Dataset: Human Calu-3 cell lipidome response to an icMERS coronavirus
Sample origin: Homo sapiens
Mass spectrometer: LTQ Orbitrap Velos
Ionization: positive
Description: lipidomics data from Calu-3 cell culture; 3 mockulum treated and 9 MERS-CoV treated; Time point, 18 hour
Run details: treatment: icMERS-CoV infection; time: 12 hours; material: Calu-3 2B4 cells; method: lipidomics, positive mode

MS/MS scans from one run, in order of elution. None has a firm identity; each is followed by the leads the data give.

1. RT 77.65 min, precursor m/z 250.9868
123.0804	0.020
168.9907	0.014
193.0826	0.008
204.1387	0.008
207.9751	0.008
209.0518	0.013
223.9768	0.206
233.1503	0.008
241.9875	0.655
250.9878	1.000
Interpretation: Reads as inorganic or metal-containing ion. Confidence 0.80.

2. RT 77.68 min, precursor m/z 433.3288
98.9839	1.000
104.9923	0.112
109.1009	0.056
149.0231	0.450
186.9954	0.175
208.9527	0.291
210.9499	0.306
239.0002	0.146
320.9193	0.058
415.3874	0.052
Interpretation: Ion formula probably C27H45O4+. This scan alone may not settle the call.

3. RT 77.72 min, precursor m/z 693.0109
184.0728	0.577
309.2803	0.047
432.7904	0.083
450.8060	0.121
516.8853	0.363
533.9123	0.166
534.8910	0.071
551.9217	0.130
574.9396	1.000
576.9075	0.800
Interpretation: Reads as inorganic or metal-containing ion. Confidence 0.80.

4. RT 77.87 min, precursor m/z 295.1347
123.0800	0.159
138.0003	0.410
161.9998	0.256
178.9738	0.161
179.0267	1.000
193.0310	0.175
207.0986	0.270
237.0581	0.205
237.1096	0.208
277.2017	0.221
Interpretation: No confident match or formula.

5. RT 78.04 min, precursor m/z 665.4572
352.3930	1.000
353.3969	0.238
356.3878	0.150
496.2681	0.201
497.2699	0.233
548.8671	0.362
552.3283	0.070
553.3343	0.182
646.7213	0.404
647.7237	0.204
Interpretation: Ion formula probably C42H64O4P+. What was isolated is the M+2 isotope of that ion.

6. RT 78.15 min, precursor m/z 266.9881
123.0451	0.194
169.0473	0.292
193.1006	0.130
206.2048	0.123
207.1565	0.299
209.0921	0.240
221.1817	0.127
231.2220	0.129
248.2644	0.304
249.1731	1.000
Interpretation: Reads as inorganic or metal-containing ion. This scan alone may not settle the call. Confidence 0.78.

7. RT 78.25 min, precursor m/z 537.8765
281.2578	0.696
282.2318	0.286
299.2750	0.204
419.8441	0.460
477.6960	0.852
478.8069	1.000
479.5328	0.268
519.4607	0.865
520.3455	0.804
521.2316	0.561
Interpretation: Reads as inorganic or metal-containing ion. This scan alone may not settle the call. Confidence 0.78.

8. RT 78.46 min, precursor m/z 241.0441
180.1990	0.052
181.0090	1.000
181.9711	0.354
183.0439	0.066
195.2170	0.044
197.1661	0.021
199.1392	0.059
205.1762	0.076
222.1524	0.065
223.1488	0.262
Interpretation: Reads as inorganic or metal-containing ion. This scan alone may not settle the call. Confidence 0.62.

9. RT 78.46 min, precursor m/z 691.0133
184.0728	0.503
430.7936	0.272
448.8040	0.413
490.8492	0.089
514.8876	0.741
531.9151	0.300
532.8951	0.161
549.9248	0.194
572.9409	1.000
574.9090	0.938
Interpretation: Reads as inorganic or metal-containing ion. Confidence 0.80.

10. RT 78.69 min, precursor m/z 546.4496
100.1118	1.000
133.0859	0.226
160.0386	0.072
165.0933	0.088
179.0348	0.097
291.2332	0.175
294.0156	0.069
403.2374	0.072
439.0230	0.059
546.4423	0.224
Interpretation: Ion formula probably C34H60NO4+. This scan alone may not settle the call. Confidence 0.73.
Peaks: 160.0386 C9H6NO2+; 100.1118 C6H14N+

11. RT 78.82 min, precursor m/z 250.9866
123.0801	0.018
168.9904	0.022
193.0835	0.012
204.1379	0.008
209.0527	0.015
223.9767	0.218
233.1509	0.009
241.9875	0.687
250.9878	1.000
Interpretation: Reads as inorganic or metal-containing ion. Confidence 0.80.

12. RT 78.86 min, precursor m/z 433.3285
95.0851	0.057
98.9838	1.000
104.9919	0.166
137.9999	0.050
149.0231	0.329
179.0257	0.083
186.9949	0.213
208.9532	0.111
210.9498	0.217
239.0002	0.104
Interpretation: Ion formula probably C27H45O4+. This scan alone may not settle the call. Much of the strong signal is not assigned to this ion.

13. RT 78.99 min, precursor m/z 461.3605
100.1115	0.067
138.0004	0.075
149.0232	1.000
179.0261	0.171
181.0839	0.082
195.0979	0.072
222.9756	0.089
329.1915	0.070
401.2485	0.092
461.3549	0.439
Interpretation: Ion formula probably C29H49O4+. This scan alone may not settle the call. Confidence 0.77.
Ranked candidates for C29H48O4 [M+H]+: 1-O-decyl 2-O-undecyl benzene-1,2-dicarboxylate, CCCCCCCCCCCOC(=O)c1ccccc1C(=O)OCCCCCCCCCC, p=0.09; 1-O-decyl 2-O-(9-methyldecyl) benzene-1,2-dicarboxylate, CCCCCCCCCCOC(=O)c1ccccc1C(=O)OCCCCCCCCC(C)C, p=0.04; none of these, p=0.87
Peaks: 149.0232 C8H5O3+

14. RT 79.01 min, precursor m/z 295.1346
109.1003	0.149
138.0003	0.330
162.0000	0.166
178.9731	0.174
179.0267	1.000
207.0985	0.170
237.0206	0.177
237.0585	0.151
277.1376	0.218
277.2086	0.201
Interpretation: Low-mass fragments fit 109.1003 C8H13+.

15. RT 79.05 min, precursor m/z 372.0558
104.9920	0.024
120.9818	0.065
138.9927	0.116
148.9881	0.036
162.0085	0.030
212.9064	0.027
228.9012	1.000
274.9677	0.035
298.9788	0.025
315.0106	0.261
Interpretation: Reads as inorganic or metal-containing ion. This scan alone may not settle the call. Confidence 0.66.

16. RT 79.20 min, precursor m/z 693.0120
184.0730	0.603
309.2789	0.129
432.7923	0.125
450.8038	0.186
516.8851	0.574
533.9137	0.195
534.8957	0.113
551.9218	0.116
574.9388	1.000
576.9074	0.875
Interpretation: Reads as inorganic or metal-containing ion. Confidence 0.80.

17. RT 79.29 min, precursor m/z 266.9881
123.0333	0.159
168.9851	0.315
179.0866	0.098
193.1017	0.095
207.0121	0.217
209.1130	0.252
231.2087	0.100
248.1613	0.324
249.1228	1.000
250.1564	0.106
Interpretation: Reads as inorganic or metal-containing ion. This scan alone may not settle the call. Confidence 0.78.

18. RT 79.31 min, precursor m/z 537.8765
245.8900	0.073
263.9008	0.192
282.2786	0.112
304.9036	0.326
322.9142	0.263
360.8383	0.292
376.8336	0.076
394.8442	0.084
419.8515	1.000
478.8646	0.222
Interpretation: Reads as inorganic or metal-containing ion. Confidence 0.80.

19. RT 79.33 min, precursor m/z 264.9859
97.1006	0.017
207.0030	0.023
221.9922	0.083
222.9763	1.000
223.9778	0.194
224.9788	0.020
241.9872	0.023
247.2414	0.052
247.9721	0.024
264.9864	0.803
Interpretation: Losses from the precursor: C2H2O to 222.9763. Candidate ion formulas, none certain: C4H11O9P2+ (29% of fragment height).

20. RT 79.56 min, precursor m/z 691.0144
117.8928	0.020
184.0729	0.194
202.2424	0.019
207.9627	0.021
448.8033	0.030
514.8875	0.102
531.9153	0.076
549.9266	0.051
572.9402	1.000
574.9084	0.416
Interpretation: Reads as inorganic or metal-containing ion. Confidence 0.80.

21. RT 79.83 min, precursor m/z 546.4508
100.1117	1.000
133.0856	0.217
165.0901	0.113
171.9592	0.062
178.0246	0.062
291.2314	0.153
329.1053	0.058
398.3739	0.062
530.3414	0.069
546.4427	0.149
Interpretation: Ion formula probably C34H60NO4+. This scan alone may not settle the call. Confidence 0.60.
Peaks: 291.2314 C19H31O2+; 165.0901 C10H13O2+; 100.1117 C6H14N+

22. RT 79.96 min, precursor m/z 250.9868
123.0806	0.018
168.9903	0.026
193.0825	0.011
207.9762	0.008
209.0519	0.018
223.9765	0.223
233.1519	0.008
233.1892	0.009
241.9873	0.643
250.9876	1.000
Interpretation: Reads as inorganic or metal-containing ion. Confidence 0.80.

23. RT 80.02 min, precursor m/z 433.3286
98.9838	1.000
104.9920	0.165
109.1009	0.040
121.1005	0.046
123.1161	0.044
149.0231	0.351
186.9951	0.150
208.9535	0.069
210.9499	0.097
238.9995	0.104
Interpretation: Ion formula probably C27H45O4+. This scan alone may not settle the call. Much of the strong signal is not assigned to this ion.

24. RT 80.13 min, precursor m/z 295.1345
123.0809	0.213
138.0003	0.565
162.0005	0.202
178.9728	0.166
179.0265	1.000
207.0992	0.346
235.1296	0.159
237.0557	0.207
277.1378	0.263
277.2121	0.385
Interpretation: Low-mass fragments fit 123.0809 C8H11O+.

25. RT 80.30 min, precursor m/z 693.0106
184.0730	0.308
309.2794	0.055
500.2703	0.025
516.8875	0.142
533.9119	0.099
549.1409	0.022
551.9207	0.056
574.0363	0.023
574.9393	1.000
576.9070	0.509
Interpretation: Reads as inorganic or metal-containing ion. Confidence 0.80.

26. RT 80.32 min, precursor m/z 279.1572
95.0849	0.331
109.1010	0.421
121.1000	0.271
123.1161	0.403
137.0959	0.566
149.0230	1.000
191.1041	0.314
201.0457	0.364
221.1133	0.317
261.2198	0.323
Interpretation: [M+H]+ of C16H22O4; a weak lead is Dibutyl phthalate, CCCCOC(=O)c1ccccc1C(=O)OCCCC or something close to it. Likely class: Benzene and substituted derivatives. Confidence 0.55.
Peaks: 149.0230 C8H5O3+; 137.0959 C9H13O+; 123.1161 C9H15+; 109.1010 C8H13+; 95.0849 C7H11+

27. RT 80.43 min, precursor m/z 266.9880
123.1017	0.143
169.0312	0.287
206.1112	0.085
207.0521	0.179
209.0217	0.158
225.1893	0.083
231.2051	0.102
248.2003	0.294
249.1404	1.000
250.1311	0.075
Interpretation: Reads as inorganic or metal-containing ion. This scan alone may not settle the call. Confidence 0.78.

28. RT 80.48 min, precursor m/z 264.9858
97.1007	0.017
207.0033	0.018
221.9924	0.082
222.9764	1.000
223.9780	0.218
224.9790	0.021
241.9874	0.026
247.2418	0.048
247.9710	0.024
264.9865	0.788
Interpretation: Losses from the precursor: C2H2O to 222.9764. Candidate ion formulas, none certain: C4H11O9P2+ (30% of fragment height).

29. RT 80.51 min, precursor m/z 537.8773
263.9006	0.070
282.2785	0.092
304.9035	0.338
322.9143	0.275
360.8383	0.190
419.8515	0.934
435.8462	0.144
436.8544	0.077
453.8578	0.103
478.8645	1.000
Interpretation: Reads as inorganic or metal-containing ion. Confidence 0.80.

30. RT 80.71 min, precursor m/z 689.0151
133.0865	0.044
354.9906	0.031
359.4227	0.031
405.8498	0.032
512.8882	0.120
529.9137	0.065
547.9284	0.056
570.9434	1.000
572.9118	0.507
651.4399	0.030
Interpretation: Reads as inorganic or metal-containing ion. Confidence 0.80.
